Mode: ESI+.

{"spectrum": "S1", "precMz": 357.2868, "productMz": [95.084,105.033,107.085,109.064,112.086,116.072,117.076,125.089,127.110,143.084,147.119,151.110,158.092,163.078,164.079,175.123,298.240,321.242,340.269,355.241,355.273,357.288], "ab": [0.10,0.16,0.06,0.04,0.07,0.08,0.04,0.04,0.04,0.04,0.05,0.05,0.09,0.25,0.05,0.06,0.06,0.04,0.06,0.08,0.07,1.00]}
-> Best ion formula, uncertain: C18H37N4O3+. Observed at 3.7 min.

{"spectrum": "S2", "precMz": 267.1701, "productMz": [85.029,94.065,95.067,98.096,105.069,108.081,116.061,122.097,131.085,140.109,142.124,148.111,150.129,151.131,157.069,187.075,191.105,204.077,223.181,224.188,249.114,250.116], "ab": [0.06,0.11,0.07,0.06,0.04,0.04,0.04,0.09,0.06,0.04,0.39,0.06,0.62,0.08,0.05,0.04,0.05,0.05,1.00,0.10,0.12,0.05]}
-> Low-mass fragments fit 131.085 C10H11+, 98.096 C6H12N+, 94.065 C6H8N+, 85.029 C4H5O2+. Observed at 2.8 min.

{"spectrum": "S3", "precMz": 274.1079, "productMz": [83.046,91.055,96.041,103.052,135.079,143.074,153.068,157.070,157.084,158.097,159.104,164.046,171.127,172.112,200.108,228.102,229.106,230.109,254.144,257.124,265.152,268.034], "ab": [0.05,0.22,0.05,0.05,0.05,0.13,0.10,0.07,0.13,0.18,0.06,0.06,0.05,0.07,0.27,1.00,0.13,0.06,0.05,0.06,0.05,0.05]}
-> Ion C15H16NO4+, likely [M+H]+ of C15H15NO4; structure open. Observed at 3.6 min.
Peak assignments: 91.055 C7H7+; 158.097 C11H12N+; 172.112 C12H14N+; 228.102 C14H14NO2+

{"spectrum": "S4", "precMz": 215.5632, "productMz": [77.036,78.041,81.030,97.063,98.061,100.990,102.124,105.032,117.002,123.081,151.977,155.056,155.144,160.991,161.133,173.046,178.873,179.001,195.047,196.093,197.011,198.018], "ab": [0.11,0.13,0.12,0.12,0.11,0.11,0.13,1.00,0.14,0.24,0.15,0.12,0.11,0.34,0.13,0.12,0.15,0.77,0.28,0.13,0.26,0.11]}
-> Unassigned. Observed at 4.7 min.

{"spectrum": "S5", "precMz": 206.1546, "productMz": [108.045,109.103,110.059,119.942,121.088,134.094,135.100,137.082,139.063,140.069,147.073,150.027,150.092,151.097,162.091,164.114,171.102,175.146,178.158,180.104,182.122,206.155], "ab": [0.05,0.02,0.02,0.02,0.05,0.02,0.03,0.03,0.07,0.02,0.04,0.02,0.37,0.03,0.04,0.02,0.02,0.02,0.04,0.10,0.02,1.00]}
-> Ion C13H20NO+, likely [M+H]+ of C13H19NO; structure open. Observed at 3.2 min.
Peak assignments: 108.045 C6H6NO+; 110.059 C6H8NO+; 121.088 C8H11N+•; 150.092 C9H12NO+; 162.091 C10H12NO+; 206.155 precursor

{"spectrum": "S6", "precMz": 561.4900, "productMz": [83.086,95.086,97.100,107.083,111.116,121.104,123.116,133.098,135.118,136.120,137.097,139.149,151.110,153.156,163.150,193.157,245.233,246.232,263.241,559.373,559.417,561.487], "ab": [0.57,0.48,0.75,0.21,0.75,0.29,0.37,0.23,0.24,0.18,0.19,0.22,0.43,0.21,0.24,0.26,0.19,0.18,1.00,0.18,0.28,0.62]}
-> Low-mass fragments fit 139.149 C10H19+, 137.097 C9H13O+, 95.086 C7H11+, 83.086 C6H11+. Observed at 6.8 min.

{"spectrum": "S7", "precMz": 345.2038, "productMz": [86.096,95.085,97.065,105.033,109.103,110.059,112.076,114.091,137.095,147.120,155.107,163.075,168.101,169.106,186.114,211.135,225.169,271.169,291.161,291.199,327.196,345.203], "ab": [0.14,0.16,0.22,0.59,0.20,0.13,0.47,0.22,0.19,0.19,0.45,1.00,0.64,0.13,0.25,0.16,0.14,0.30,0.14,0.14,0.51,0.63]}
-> Low-mass fragments fit 155.107 C9H15O2+, 114.091 C6H12NO+, 112.076 C6H10NO+, 97.065 C6H9O+, 86.096 C5H12N+. Observed at 3.2 min.

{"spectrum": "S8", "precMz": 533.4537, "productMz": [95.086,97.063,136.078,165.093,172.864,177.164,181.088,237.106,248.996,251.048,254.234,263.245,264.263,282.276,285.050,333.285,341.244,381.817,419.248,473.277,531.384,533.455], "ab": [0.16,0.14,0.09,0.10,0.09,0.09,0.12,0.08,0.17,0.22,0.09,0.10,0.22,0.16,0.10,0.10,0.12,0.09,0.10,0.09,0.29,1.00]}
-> Best ion formula, uncertain: C29H61N2O6+. A better scan would help confirm this. Observed at 9.9 min.

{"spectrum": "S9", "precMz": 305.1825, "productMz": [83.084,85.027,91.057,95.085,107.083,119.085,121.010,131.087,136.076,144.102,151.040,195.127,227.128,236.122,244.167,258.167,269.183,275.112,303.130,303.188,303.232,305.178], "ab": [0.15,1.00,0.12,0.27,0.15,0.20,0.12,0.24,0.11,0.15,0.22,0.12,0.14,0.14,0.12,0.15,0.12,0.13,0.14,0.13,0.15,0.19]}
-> Low-mass fragments fit 144.102 C7H14NO2+, 136.076 C8H10NO+, 119.085 C9H11+, 95.085 C7H11+. Observed at 3.3 min.

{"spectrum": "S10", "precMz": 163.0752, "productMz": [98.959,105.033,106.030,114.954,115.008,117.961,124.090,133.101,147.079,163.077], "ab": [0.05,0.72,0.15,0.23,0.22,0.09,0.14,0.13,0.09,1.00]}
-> Composition C10H11O2+; not identified further. A better scan would help confirm this. Observed at 6.7 min.

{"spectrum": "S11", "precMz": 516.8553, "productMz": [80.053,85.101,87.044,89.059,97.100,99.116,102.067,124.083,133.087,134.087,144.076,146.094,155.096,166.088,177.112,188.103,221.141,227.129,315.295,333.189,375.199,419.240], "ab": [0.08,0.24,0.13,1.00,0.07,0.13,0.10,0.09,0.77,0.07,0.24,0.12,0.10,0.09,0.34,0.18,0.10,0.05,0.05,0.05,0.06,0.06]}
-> Low-mass fragments fit 144.076 C5H10N3O2+, 89.059 C4H9O2+, 87.044 C4H7O2+, 85.101 C6H13+. Possible markers: 89.059 (polyethylene glycol unit). Observed at 5.8 min.

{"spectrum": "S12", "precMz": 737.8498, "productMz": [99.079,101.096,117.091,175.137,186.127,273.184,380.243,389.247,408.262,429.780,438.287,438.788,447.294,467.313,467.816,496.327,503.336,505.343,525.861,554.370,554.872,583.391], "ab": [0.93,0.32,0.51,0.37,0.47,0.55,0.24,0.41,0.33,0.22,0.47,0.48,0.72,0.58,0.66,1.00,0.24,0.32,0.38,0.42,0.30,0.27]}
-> Low-mass fragments fit 117.091 C6H13O2+, 101.096 C6H13O+. Observed at 9.9 min.

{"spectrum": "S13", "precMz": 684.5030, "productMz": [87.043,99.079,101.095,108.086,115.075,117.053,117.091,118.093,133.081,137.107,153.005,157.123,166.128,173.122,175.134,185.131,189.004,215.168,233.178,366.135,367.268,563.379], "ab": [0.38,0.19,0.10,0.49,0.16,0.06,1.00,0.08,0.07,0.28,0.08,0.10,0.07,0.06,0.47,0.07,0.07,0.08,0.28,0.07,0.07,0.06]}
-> Low-mass fragments fit 157.123 C9H17O2+, 137.107 C8H13N2+, 117.091 C6H13O2+. Observed at 8.9 min.

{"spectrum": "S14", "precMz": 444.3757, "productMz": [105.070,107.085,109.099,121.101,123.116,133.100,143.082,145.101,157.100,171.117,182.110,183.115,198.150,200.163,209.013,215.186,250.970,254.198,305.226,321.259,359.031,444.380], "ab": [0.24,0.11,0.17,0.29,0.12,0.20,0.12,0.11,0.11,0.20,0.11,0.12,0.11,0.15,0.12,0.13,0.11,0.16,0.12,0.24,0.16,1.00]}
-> Low-mass fragments fit 171.117 C13H15+, 145.101 C11H13+, 143.082 C6H11N2O2+, 121.101 C9H13+, 107.085 C8H11+, 105.070 C8H9+. Observed at 9.6 min.

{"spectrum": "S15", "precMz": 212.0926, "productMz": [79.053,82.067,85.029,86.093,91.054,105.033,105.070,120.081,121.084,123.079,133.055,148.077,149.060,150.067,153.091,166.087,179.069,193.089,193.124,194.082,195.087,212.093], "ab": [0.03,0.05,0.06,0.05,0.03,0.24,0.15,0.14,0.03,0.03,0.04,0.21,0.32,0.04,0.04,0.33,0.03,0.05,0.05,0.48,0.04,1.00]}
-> Ion C10H14NO4+, likely [M+H]+ of C10H13NO4; structure open. Observed at 2.9 min.
Peak assignments: 85.029 C4H5O2+; 91.054 C7H7+; 105.033 C7H5O+; 105.070 C8H9+; 120.081 C8H10N+; 148.077 C9H10NO+; 149.060 C9H9O2+; 153.091 C9H13O2+; 166.087 C9H12NO2+; 194.082 C10H12NO3+; 212.093 precursor

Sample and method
Sample origin: Homo sapiens
Acquired on: maXis
Run details: clinical group: rotavirus vaccine non-responder; material: stool; cesarean delivery: No; treatment: antibiotic use: <1 month; extract: 90% ethanol
Title: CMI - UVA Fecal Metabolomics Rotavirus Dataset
Keywords: CMI, GNPS, Fecal, Metabolomics
